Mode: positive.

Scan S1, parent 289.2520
• ion 158.117: 100
• ion 271.242: 66 "C20H31+"
• ion 114.093: 50
• ion 109.103: 35 "C8H13+"
• ion 81.070: 34 "C6H9+"
• ion 95.087: 26 "C7H11+"
• ion 139.113: 26 "C9H15O+"
• ion 272.249: 24
• ion 121.103: 21 "C9H13+"
• ion 123.119: 20 "C9H15+"
Annotation: Likely formula C20H32O ([M+H]+, ion C20H33O+). Estimated probability 0.75. tR 8.6 min.

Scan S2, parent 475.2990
• ion 363.171: 100 "C20H28O4P+"
• ion 251.046: 73 "C12H12O4P+"
• ion 307.109: 73 "C16H20O4P+"
• ion 364.174: 26
• ion 200.240: 20
• ion 419.234: 20 "C24H36O4P+"
• ion 308.112: 12
• ion 252.054: 9
• ion 155.072: 8
• ion 420.244: 5
Annotation: Likely formula C28H43O4P ([M+H]+, ion C28H44O4P+). Estimated probability 0.90. tR 8.6 min.
Ranked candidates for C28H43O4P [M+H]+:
- bis(2,4-ditert-butylphenyl) hydrogen phosphate, CC(C)(C)c1ccc(OP(=O)(O)Oc2ccc(C(C)(C)C)cc2C(C)(C)C)c(C(C)(C)C)c1, p=0.30
- bis(2,6-ditert-butylphenyl) hydrogen phosphate, CC(C)(C)c1cccc(C(C)(C)C)c1OP(=O)(O)Oc1c(C(C)(C)C)cccc1C(C)(C)C, p=0.07
- CC(C)(C)CC(C)(C)c1ccc(OP(=O)(O)Oc2ccc(C(C)(C)CC(C)(C)C)cc2)cc1, p=0.04
- bis(3,5-ditert-butylphenyl) hydrogen phosphate, CC(C)(C)c1cc(OP(=O)(O)Oc2cc(C(C)(C)C)cc(C(C)(C)C)c2)cc(C(C)(C)C)c1, p=0.03
- something else, p=0.56

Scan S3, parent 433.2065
• ion 155.070: 100 "C8H11O3+"
• ion 433.206: 37 "C20H33O10+ precursor"
• ion 173.081: 22 "C8H13O4+"
• ion 217.107: 15 "C10H17O5+"
• ion 111.044: 13 "C6H7O2+"
• ion 156.073: 10
• ion 389.180: 8 "C18H29O9+"
• ion 129.055: 6 "C6H9O3+"
• ion 83.050: 6 "C5H7O+"
• ion 127.075: 5 "C7H11O2+"
Annotation: [M+H]+ of C20H32O10; best candidate, uncertain: 1,4,7,14,17,20-hexaoxacyclohexacosane-8,13,21,26-tetrone, O=C1CCCCC(=O)OCCOCCOC(=O)CCCCC(=O)OCCOCCO1. Estimated probability 0.67. tR 8.6 min.
Ranked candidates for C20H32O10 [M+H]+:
- 1,4,7,14,17,20-hexaoxacyclohexacosane-8,13,21,26-tetrone, O=C1CCCCC(=O)OCCOCCOC(=O)CCCCC(=O)OCCOCCO1, p=0.67
- something else, p=0.33

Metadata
Sample origin: Homo sapiens
Instrument: Q Exactive
Preparation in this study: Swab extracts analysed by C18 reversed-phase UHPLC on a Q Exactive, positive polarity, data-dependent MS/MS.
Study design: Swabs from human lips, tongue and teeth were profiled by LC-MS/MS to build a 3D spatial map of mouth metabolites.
Method: C18 RP-UHPLC, Q Exactive, positive mode
Material: mouth swab
Data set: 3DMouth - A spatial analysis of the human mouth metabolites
Keywords: Human, Swab, Mouth, Teeth
Accession: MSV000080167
